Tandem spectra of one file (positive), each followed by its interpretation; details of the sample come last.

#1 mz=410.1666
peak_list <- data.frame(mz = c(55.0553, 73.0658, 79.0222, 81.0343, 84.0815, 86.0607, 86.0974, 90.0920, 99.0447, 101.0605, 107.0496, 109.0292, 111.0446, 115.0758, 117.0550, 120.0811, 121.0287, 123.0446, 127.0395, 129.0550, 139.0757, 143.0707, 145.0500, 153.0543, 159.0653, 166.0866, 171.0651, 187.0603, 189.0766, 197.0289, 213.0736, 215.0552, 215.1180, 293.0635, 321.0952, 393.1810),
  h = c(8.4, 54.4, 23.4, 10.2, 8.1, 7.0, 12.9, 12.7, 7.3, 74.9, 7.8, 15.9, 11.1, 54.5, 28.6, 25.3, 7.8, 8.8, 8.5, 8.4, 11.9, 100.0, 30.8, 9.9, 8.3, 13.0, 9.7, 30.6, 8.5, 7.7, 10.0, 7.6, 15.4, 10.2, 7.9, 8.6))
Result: Ion formula probably C16H28NO11+. Confidence 0.65. Eluted at 3.6 min.
Fragment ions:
- m/z 215.0552 C9H11O6+
- m/z 189.0766 C8H13O5+
- m/z 187.0603 C8H11O5+
- m/z 171.0651 C8H11O4+
- m/z 166.0866 C9H12NO2+
- m/z 159.0653 C7H11O4+
- m/z 153.0543 C8H9O3+
- m/z 145.0500 C6H9O4+
- m/z 139.0757 C8H11O2+
- m/z 129.0550 C6H9O3+
- m/z 127.0395 C6H7O3+
- m/z 123.0446 C7H7O2+
- m/z 121.0287 C7H5O2+
- m/z 117.0550 C5H9O3+
- m/z 115.0758 C6H11O2+
- m/z 111.0446 C6H7O2+
- m/z 109.0292 C6H5O2+
- m/z 107.0496 C7H7O+
- m/z 101.0605 C5H9O2+
- m/z 99.0447 C5H7O2+
- m/z 81.0343 C5H5O+
- m/z 73.0658 C4H9O+
- m/z 55.0553 C4H7+

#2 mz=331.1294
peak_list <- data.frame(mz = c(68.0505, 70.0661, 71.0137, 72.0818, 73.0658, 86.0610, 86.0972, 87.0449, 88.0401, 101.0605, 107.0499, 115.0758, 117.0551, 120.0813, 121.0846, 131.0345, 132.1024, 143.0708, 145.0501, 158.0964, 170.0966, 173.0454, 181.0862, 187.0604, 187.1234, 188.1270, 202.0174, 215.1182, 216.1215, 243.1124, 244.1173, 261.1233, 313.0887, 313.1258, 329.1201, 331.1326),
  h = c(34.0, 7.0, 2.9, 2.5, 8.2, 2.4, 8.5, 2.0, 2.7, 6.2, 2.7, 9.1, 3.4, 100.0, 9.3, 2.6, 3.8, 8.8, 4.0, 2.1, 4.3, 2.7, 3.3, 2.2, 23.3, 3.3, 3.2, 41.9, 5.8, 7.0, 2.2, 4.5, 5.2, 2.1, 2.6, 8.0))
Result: Fragments with one fitting formula: 120.0813 C8H10N+, 115.0758 C6H11O2+, 101.0605 C5H9O2+, 86.0972 C5H12N+. Possible markers: 120.0813 (phenylalanine immonium). Eluted at 3.6 min.

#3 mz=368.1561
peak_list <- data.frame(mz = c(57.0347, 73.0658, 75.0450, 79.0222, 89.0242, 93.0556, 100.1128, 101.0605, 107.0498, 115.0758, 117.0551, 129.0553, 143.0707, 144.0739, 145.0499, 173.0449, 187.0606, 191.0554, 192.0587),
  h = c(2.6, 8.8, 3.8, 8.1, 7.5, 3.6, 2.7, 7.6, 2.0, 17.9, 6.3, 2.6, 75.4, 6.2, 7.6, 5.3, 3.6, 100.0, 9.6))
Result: Fragments with one fitting formula: 117.0551 C5H9O3+, 115.0758 C6H11O2+, 101.0605 C5H9O2+, 89.0242 C3H5O3+. Eluted at 3.6 min.

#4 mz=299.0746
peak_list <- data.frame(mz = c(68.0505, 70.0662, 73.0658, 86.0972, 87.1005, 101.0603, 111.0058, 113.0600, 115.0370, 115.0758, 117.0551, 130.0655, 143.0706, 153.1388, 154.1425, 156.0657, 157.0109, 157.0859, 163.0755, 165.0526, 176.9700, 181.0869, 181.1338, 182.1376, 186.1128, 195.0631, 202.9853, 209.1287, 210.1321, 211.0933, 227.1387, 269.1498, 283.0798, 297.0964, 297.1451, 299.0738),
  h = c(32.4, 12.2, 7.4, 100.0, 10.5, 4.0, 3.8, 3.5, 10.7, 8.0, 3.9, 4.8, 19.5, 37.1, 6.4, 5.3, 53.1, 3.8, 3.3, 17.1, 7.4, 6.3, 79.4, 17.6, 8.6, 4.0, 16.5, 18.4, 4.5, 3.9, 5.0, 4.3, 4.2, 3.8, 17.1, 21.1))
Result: Fragments with one fitting formula: 115.0758 C6H11O2+, 86.0972 C5H12N+. Possible markers: 86.0972 (leucine or isoleucine immonium). Eluted at 3.6 min.

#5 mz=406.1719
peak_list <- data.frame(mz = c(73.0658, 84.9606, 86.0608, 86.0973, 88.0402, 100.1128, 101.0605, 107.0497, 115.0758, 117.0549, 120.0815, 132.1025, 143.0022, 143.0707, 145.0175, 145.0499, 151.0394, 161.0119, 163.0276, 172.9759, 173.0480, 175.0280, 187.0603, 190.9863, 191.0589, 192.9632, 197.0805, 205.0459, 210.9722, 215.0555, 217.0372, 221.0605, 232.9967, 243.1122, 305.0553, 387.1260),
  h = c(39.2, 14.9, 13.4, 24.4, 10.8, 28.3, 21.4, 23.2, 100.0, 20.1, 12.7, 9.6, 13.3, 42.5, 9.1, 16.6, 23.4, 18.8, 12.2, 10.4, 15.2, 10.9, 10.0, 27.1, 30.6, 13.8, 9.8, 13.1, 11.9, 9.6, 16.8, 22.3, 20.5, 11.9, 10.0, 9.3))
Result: Fragments with one fitting formula: 132.1025 C6H14NO2+, 120.0815 C8H10N+, 117.0549 C5H9O3+, 115.0758 C6H11O2+, 107.0497 C7H7O+, 101.0605 C5H9O2+, 100.1128 C6H14N+, 88.0402 C3H6NO2+, 86.0973 C5H12N+, 86.0608 C4H8NO+. Possible markers: 86.0973 (leucine or isoleucine immonium). Eluted at 3.7 min.

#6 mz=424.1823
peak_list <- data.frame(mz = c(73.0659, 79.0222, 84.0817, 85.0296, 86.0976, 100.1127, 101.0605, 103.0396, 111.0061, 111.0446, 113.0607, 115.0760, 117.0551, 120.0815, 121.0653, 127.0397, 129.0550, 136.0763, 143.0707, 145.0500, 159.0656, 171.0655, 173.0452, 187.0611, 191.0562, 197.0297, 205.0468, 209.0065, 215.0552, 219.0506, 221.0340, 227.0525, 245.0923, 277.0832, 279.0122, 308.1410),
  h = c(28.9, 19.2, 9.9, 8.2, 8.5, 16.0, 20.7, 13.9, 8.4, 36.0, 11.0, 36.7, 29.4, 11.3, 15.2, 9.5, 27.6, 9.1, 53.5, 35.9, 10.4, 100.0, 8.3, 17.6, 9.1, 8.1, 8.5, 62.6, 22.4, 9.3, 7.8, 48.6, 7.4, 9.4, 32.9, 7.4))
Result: Fragments with one fitting formula: 173.0452 C7H9O5+, 136.0763 C8H10NO+, 129.0550 C6H9O3+, 127.0397 C6H7O3+, 121.0653 C8H9O+, 120.0815 C8H10N+, 117.0551 C5H9O3+, 115.0760 C6H11O2+, 113.0607 C6H9O2+, 111.0446 C6H7O2+, 103.0396 C4H7O3+, 101.0605 C5H9O2+, 100.1127 C6H14N+, 84.0817 C5H10N+. Eluted at 3.6 min.

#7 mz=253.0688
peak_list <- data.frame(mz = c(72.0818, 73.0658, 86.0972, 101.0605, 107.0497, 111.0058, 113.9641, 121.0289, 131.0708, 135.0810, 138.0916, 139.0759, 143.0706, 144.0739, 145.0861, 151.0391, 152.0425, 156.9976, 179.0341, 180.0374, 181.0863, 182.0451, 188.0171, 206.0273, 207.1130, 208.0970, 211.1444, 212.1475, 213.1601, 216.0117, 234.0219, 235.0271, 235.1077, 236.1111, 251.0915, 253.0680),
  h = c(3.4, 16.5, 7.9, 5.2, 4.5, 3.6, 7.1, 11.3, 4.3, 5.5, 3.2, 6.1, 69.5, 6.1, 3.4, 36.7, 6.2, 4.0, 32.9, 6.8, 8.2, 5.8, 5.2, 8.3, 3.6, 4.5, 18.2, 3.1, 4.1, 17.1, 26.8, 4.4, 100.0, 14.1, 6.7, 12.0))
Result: Fragments with one fitting formula: 101.0605 C5H9O2+. Eluted at 3.6 min.

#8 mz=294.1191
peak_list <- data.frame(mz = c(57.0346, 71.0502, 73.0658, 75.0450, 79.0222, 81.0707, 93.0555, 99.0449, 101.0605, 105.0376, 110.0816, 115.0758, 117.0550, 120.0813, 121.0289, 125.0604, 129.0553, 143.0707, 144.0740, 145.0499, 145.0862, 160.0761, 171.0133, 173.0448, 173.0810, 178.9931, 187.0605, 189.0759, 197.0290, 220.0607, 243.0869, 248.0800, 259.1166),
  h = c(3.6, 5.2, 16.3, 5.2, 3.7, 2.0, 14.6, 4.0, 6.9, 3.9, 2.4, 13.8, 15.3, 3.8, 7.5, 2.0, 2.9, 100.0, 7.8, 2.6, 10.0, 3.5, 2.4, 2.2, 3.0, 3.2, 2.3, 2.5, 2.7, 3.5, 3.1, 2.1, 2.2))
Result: Fragments with one fitting formula: 145.0862 C7H13O3+, 117.0550 C5H9O3+, 115.0758 C6H11O2+, 101.0605 C5H9O2+, 93.0555 C3H9O3+, 75.0450 C3H7O2+. Candidate ion formulas, none certain: C12H24NO3S2+ (score 0.16, explains 69%); C11H20NO8+ (score 0.14, explains 71%). Eluted at 3.6 min.

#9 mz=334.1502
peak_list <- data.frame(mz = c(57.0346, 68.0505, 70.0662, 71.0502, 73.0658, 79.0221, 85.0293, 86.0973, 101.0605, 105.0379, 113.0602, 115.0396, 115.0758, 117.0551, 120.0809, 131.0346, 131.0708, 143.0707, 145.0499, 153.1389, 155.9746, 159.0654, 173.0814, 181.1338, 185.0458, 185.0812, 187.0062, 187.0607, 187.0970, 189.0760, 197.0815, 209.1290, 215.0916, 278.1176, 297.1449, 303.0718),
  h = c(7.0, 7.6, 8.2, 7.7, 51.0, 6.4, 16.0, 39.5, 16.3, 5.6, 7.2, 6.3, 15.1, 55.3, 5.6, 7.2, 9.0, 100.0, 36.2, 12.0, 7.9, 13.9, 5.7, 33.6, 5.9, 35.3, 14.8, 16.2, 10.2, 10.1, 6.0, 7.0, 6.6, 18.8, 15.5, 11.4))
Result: Fragments with one fitting formula: 153.1389 C9H17N2+, 131.0708 C6H11O3+, 131.0346 C5H7O4+, 120.0809 C8H10N+, 117.0551 C5H9O3+, 115.0758 C6H11O2+, 115.0396 C5H7O3+, 113.0602 C6H9O2+, 101.0605 C5H9O2+, 86.0973 C5H12N+, 85.0293 C4H5O2+. Possible markers: 86.0973 (leucine or isoleucine immonium). Eluted at 3.6 min.

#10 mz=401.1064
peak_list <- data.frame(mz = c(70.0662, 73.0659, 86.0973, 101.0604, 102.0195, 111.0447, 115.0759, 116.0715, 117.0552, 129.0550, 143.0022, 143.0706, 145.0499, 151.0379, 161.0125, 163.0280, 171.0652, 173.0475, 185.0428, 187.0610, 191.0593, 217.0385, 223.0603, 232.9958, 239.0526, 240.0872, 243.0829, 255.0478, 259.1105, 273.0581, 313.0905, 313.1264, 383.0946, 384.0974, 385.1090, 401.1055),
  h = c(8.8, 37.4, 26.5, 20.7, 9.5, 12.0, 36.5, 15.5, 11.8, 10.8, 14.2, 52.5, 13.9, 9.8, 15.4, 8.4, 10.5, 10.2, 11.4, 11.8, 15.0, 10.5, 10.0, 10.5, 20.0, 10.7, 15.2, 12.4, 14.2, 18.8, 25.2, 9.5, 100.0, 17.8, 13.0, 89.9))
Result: Fragments with one fitting formula: 129.0550 C6H9O3+, 117.0552 C5H9O3+, 116.0715 C5H10NO2+, 115.0759 C6H11O2+, 111.0447 C6H7O2+, 102.0195 C3H4NO3+, 101.0604 C5H9O2+, 86.0973 C5H12N+. Possible markers: 86.0973 (leucine or isoleucine immonium). Eluted at 3.6 min.

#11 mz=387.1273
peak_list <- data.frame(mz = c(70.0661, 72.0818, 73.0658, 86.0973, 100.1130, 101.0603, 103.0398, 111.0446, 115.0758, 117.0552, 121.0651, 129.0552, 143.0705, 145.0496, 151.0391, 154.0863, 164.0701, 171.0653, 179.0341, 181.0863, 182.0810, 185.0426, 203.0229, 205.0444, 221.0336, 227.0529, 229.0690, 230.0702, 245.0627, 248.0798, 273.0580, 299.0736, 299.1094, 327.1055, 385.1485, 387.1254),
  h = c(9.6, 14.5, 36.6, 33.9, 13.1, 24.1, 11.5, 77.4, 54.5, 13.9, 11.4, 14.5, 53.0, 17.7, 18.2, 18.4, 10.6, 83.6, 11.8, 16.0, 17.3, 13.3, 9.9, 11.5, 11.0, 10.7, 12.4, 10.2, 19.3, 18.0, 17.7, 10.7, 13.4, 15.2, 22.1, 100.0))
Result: Fragments with one fitting formula: 129.0552 C6H9O3+, 121.0651 C8H9O+, 117.0552 C5H9O3+, 115.0758 C6H11O2+, 111.0446 C6H7O2+, 103.0398 C4H7O3+, 101.0603 C5H9O2+, 100.1130 C6H14N+, 86.0973 C5H12N+. Possible markers: 86.0973 (leucine or isoleucine immonium). Eluted at 3.6 min.

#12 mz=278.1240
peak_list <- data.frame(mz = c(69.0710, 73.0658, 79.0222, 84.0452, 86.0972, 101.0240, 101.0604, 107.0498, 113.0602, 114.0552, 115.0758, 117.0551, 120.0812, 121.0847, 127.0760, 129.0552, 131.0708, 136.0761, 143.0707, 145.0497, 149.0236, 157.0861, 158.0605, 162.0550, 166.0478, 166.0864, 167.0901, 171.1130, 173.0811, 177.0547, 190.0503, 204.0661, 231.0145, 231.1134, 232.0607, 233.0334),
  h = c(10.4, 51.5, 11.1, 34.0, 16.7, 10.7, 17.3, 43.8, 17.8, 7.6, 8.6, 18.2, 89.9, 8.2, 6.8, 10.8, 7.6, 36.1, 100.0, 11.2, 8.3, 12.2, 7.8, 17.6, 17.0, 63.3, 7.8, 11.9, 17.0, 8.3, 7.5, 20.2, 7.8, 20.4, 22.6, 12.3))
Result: Ion formula probably C11H20NO7+. A better scan would help confirm this. Confidence 0.54. Eluted at 3.6 min.
Fragment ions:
- m/z 190.0503 C10H8NO3+ (loss of CH12O4)
- m/z 177.0547 C10H9O3+
- m/z 173.0811 C8H13O4+
- m/z 166.0864 C9H12NO2+
- m/z 162.0550 C9H8NO2+
- m/z 158.0605 C10H8NO+
- m/z 157.0861 C8H13O3+
- m/z 149.0236 C8H5O3+
- m/z 145.0497 C6H9O4+
- m/z 131.0708 C6H11O3+
- m/z 129.0552 C6H9O3+
- m/z 127.0760 C7H11O2+
- m/z 117.0551 C5H9O3+
- m/z 115.0758 C6H11O2+
- m/z 113.0602 C6H9O2+
- m/z 107.0498 C7H7O+
- m/z 101.0604 C5H9O2+
- m/z 101.0240 C4H5O3+
- m/z 73.0658 C4H9O+
- m/z 69.0710 C5H9+

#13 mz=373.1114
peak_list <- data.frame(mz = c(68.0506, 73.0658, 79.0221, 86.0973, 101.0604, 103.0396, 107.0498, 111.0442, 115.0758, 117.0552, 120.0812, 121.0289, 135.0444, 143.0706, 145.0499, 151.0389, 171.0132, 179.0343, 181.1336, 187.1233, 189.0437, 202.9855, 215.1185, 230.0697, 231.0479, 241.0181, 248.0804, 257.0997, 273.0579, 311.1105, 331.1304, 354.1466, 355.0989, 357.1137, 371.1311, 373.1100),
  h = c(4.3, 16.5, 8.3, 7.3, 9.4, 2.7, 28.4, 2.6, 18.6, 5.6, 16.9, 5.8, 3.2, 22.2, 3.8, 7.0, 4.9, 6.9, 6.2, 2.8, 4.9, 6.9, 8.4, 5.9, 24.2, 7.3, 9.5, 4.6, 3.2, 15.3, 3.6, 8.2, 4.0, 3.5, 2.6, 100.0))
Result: Fragments with one fitting formula: 120.0812 C8H10N+, 117.0552 C5H9O3+, 115.0758 C6H11O2+, 111.0442 C6H7O2+, 107.0498 C7H7O+, 103.0396 C4H7O3+, 101.0604 C5H9O2+, 86.0973 C5H12N+. Possible markers: 120.0812 (phenylalanine immonium), 86.0973 (leucine or isoleucine immonium). Eluted at 3.6 min.

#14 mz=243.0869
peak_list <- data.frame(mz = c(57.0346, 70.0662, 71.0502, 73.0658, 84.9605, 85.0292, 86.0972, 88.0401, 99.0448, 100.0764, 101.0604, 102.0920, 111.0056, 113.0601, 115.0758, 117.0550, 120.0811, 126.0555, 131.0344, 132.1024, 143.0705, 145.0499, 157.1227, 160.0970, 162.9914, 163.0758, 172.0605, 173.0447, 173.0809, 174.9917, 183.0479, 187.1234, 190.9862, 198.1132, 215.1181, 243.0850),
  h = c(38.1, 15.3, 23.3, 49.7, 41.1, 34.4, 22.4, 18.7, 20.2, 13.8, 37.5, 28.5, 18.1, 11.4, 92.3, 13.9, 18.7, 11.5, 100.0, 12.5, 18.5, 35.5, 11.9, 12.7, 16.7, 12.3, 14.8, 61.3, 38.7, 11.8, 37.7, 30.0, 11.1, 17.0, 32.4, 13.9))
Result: Fragments with one fitting formula: 131.0344 C5H7O4+, 126.0555 C6H8NO2+, 120.0811 C8H10N+, 117.0550 C5H9O3+, 115.0758 C6H11O2+, 113.0601 C6H9O2+, 101.0604 C5H9O2+, 100.0764 C5H10NO+, 99.0448 C5H7O2+, 88.0401 C3H6NO2+, 85.0292 C4H5O2+. Possible markers: 120.0811 (phenylalanine immonium). Eluted at 3.6 min.

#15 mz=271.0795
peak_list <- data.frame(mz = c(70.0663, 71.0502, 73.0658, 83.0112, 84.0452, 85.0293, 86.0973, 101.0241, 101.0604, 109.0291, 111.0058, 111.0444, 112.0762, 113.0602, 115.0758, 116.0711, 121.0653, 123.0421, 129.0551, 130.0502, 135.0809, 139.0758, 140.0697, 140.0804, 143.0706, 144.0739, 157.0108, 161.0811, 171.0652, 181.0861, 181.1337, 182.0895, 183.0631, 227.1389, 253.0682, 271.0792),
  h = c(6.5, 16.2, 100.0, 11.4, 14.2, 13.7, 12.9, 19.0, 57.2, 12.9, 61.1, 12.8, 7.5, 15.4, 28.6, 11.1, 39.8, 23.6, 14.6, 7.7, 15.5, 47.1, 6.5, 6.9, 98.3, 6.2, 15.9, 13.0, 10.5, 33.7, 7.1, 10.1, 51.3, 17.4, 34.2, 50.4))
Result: Fragments with one fitting formula: 130.0502 C5H8NO3+, 129.0551 C6H9O3+, 121.0653 C8H9O+, 116.0711 C5H10NO2+, 115.0758 C6H11O2+, 113.0602 C6H9O2+, 112.0762 C6H10NO+, 111.0444 C6H7O2+, 109.0291 C6H5O2+, 101.0604 C5H9O2+, 101.0241 C4H5O3+, 85.0293 C4H5O2+, 84.0452 C4H6NO+. Eluted at 3.6 min.

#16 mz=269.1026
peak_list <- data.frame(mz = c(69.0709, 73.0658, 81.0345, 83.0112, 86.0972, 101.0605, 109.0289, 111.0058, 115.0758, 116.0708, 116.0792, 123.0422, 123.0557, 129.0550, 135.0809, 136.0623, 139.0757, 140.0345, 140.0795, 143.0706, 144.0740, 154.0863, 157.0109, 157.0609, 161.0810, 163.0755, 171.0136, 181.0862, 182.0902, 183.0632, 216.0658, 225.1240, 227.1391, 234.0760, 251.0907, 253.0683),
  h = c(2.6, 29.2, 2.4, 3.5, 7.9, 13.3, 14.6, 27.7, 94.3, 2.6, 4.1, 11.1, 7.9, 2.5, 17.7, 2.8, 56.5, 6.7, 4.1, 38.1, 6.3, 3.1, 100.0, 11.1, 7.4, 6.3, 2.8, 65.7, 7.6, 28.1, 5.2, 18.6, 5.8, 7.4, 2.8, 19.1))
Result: Ion C13H17O6+, likely [M+H]+ of C13H16O6; structure open. Confidence 0.81. Eluted at 3.7 min.
Fragment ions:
- m/z 181.0862 C10H13O3+ (loss of C3H4O3)
- m/z 163.0755 C10H11O2+
- m/z 161.0810 C7H13O4+
- m/z 139.0757 C8H11O2+
- m/z 135.0809 C9H11O+
- m/z 115.0758 C6H11O2+
- m/z 109.0289 C6H5O2+
- m/z 101.0605 C5H9O2+
- m/z 73.0658 C4H9O+

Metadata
Sample origin: Fusarium fujikuroi
MS platform: Q Exactive
Medium: high-nitrogen ICI medium (60 mM NH4NO3)
Material: culture extract
Treatment: conditioned medium of R. solanacearum GMI1000 (ralsolamycin producer)
Project: Fusarium
